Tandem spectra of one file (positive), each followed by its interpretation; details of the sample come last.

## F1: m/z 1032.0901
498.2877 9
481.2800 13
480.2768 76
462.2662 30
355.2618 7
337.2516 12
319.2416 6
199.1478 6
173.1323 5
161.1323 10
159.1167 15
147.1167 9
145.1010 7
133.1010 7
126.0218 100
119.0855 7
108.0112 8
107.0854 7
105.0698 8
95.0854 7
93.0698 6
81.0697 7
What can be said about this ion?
Low-mass fragments fit 173.1323 C13H17+, 161.1323 C12H17+, 159.1167 C12H15+, 147.1167 C11H15+, 145.1010 C11H13+, 133.1010 C10H13+, 119.0855 C9H11+, 107.0854 C8H11+, 105.0698 C8H9+, 95.0854 C7H11+, 93.0698 C7H9+, 81.0697 C6H9+. Observed at 307 s.

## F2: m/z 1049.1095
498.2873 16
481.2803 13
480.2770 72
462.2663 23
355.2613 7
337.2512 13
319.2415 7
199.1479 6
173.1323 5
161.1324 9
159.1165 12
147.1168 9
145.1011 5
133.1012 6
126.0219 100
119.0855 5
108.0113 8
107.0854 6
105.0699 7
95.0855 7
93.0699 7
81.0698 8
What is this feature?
Low-mass fragments fit 173.1323 C13H17+, 161.1324 C12H17+, 159.1165 C12H15+, 147.1168 C11H15+, 145.1011 C11H13+, 133.1012 C10H13+, 119.0855 C9H11+, 107.0854 C8H11+, 105.0699 C8H9+, 95.0855 C7H11+, 93.0699 C7H9+, 81.0698 C6H9+. Observed at 307 s.

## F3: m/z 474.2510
456.2408 20 C23H38NO6S+ (H2O lost)
438.2303 30 C23H36NO5S+ (2 H2O lost)
305.2102 9 C19H29O3+
291.1951 15 C18H27O3+
176.0375 14 C6H10NO3S+
157.1012 9 C12H13+
148.0426 66 C5H10NO2S+
134.0269 8 C4H8NO2S+
132.0114 100 C4H6NO2S+
131.0854 8 C10H11+
131.0162 15 C5H7O2S+
105.0698 9 C8H9+
102.0372 17 C4H8NS+
99.0804 17 C6H11O+
91.0674 10
88.0214 8 C3H6NS+
86.0058 37 C3H4NS+
85.0106 15 C4H5S+
81.0698 9 C6H9+
79.0541 8 C6H7+
71.0855 20 C5H11+
58.9951 11 C2H3S+
Identity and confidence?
C23H40NO7S+; most likely C23H39NO7S as [M+H]+. No structure assigned. Observed at 307 s.

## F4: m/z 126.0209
126.0219 100 C2H8NO3S+ (precursor)
108.0443 12
108.0113 55 C2H6NO2S+ (H2O lost)
84.0443 7
80.0494 2
Identity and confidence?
Tentatively Taurine, NCCS(=O)(=O)O (C2H7NO3S, [M+H]+). Observed at 308 s.
Ranked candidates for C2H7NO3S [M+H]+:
Taurine, NCCS(=O)(=O)O, p=61%
something else, p=39%

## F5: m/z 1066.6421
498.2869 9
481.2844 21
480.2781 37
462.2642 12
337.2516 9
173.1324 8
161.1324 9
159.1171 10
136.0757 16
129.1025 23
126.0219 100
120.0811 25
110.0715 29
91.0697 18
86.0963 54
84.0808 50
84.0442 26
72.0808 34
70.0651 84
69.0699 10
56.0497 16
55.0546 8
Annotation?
Low-mass fragments fit 173.1324 C13H17+, 161.1324 C12H17+, 159.1171 C12H15+, 136.0757 C8H10NO+, 129.1025 C6H13N2O+, 120.0811 C8H10N+, 110.0715 C5H8N3+, 86.0963 C5H12N+, 84.0808 C5H10N+, 84.0442 C4H6NO+, 72.0808 C4H10N+, 70.0651 C4H8N+, 69.0699 C5H9+, 56.0497 C3H6N+, 55.0546 C4H7+. Observed at 308 s.

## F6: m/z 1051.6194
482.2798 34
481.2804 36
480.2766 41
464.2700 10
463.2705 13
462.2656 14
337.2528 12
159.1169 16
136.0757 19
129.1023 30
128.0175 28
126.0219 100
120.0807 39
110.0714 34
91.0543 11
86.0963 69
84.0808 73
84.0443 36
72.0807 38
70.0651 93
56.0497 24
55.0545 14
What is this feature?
Low-mass fragments fit 159.1169 C12H15+, 136.0757 C8H10NO+, 129.1023 C6H13N2O+, 120.0807 C8H10N+, 110.0714 C5H8N3+, 91.0543 C7H7+, 86.0963 C5H12N+, 84.0808 C5H10N+, 84.0443 C4H6NO+, 72.0807 C4H10N+, 70.0651 C4H8N+, 56.0497 C3H6N+, 55.0545 C4H7+. Observed at 308 s.

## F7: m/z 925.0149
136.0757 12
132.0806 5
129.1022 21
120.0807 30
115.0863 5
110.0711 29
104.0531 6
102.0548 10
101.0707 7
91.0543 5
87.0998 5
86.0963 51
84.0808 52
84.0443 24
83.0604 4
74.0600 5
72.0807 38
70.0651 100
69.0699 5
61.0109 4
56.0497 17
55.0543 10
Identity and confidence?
Low-mass fragments fit 136.0757 C8H10NO+, 129.1022 C6H13N2O+, 120.0807 C8H10N+, 110.0711 C5H8N3+, 102.0548 C4H8NO2+, 101.0707 C4H9N2O+, 91.0543 C7H7+, 86.0963 C5H12N+, 84.0808 C5H10N+, 84.0443 C4H6NO+, 72.0807 C4H10N+, 70.0651 C4H8N+, 69.0699 C5H9+, 56.0497 C3H6N+, 55.0543 C4H7+. Observed at 310 s.

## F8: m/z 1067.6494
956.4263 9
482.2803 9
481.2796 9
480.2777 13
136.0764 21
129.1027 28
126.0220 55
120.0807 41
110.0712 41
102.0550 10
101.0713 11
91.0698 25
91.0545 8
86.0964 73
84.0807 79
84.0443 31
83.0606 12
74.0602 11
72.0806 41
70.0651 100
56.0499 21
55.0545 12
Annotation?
Low-mass fragments fit 129.1027 C6H13N2O+, 120.0807 C8H10N+, 110.0712 C5H8N3+, 102.0550 C4H8NO2+, 101.0713 C4H9N2O+, 91.0545 C7H7+, 86.0964 C5H12N+, 84.0807 C5H10N+, 84.0443 C4H6NO+, 83.0606 C4H7N2+, 74.0602 C3H8NO+, 72.0806 C4H10N+, 70.0651 C4H8N+, 56.0499 C3H6N+, 55.0545 C4H7+. Observed at 311 s.

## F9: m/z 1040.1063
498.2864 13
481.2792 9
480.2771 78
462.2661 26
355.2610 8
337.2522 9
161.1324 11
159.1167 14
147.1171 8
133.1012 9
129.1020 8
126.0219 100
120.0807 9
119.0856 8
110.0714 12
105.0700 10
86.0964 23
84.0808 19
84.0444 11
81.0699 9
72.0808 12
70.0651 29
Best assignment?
Low-mass fragments fit 161.1324 C12H17+, 159.1167 C12H15+, 147.1171 C11H15+, 133.1012 C10H13+, 129.1020 C6H13N2O+, 120.0807 C8H10N+, 119.0856 C9H11+, 110.0714 C5H8N3+, 105.0700 C8H9+, 86.0964 C5H12N+, 84.0808 C5H10N+, 84.0444 C4H6NO+, 81.0699 C6H9+, 72.0808 C4H10N+, 70.0651 C4H8N+. Observed at 311 s.

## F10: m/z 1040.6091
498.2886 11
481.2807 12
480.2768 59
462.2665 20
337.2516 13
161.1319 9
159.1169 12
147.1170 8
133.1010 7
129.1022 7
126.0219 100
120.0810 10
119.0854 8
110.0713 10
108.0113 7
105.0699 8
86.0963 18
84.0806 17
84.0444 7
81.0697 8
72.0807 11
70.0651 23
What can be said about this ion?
Low-mass fragments fit 161.1319 C12H17+, 159.1169 C12H15+, 147.1170 C11H15+, 133.1010 C10H13+, 129.1022 C6H13N2O+, 120.0810 C8H10N+, 119.0854 C9H11+, 110.0713 C5H8N3+, 105.0699 C8H9+, 86.0963 C5H12N+, 84.0806 C5H10N+, 84.0444 C4H6NO+, 81.0697 C6H9+, 72.0807 C4H10N+, 70.0651 C4H8N+. Observed at 311 s.

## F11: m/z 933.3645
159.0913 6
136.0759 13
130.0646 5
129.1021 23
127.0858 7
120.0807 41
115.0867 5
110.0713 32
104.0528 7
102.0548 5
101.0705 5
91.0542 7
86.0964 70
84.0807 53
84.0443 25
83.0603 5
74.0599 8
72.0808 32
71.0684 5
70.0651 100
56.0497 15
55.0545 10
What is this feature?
Low-mass fragments fit 159.0913 C10H11N2+, 136.0759 C8H10NO+, 129.1021 C6H13N2O+, 120.0807 C8H10N+, 115.0867 C5H11N2O+, 110.0713 C5H8N3+, 91.0542 C7H7+, 86.0964 C5H12N+, 84.0807 C5H10N+, 84.0443 C4H6NO+, 74.0599 C3H8NO+, 72.0808 C4H10N+, 70.0651 C4H8N+, 56.0497 C3H6N+, 55.0545 C4H7+. Observed at 311 s.

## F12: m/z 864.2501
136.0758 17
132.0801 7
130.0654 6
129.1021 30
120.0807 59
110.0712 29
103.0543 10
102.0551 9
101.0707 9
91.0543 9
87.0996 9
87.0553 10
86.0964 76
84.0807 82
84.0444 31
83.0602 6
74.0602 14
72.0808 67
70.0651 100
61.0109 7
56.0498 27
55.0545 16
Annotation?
Low-mass fragments fit 136.0758 C8H10NO+, 132.0801 C9H10N+, 130.0654 C9H8N+, 129.1021 C6H13N2O+, 120.0807 C8H10N+, 110.0712 C5H8N3+, 103.0543 C8H7+, 102.0551 C4H8NO2+, 101.0707 C4H9N2O+, 91.0543 C7H7+, 87.0553 C3H7N2O+, 86.0964 C5H12N+, 84.0807 C5H10N+, 84.0444 C4H6NO+, 83.0602 C4H7N2+, 74.0602 C3H8NO+, 72.0808 C4H10N+, 70.0651 C4H8N+, 56.0498 C3H6N+, 55.0545 C4H7+. Observed at 312 s.

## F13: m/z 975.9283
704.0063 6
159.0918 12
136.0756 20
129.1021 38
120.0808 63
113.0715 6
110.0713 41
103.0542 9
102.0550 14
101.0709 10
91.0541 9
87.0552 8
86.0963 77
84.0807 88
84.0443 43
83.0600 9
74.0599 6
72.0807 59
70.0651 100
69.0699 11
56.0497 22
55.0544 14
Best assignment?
Low-mass fragments fit 159.0918 C10H11N2+, 136.0756 C8H10NO+, 129.1021 C6H13N2O+, 120.0808 C8H10N+, 110.0713 C5H8N3+, 103.0542 C8H7+, 102.0550 C4H8NO2+, 101.0709 C4H9N2O+, 91.0541 C7H7+, 87.0552 C3H7N2O+, 86.0963 C5H12N+, 84.0807 C5H10N+, 84.0443 C4H6NO+, 83.0600 C4H7N2+, 74.0599 C3H8NO+, 72.0807 C4H10N+, 70.0651 C4H8N+, 69.0699 C5H9+, 56.0497 C3H6N+, 55.0544 C4H7+. Observed at 312 s.

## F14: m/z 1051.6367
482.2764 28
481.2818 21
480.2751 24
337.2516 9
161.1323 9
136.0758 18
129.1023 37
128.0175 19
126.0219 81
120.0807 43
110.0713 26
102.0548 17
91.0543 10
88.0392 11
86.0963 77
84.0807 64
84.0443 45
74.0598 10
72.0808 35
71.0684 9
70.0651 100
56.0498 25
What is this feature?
Low-mass fragments fit 161.1323 C12H17+, 136.0758 C8H10NO+, 129.1023 C6H13N2O+, 120.0807 C8H10N+, 110.0713 C5H8N3+, 102.0548 C4H8NO2+, 91.0543 C7H7+, 88.0392 C3H6NO2+, 86.0963 C5H12N+, 84.0807 C5H10N+, 84.0443 C4H6NO+, 74.0598 C3H8NO+, 72.0808 C4H10N+, 70.0651 C4H8N+, 56.0498 C3H6N+. Observed at 312 s.

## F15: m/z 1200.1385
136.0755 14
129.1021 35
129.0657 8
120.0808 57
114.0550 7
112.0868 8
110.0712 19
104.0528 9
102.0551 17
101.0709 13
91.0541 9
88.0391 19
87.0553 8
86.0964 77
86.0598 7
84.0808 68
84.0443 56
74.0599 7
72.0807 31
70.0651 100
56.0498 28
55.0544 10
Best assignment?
Low-mass fragments fit 136.0755 C8H10NO+, 129.1021 C6H13N2O+, 129.0657 C5H9N2O2+, 120.0808 C8H10N+, 114.0550 C5H8NO2+, 112.0868 C5H10N3+, 110.0712 C5H8N3+, 102.0551 C4H8NO2+, 101.0709 C4H9N2O+, 91.0541 C7H7+, 88.0391 C3H6NO2+, 87.0553 C3H7N2O+, 86.0964 C5H12N+, 86.0598 C4H8NO+, 84.0808 C5H10N+, 84.0443 C4H6NO+, 74.0599 C3H8NO+, 72.0807 C4H10N+, 70.0651 C4H8N+, 56.0498 C3H6N+, 55.0544 C4H7+. Observed at 313 s.

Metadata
Source: Mus musculus
Acquired on: Q Exactive
Material: ileum
Extract: 70% methanol
Dataset: BAAT knockout mouse metabolome
Tags: Mouse, bile acid, BAAT
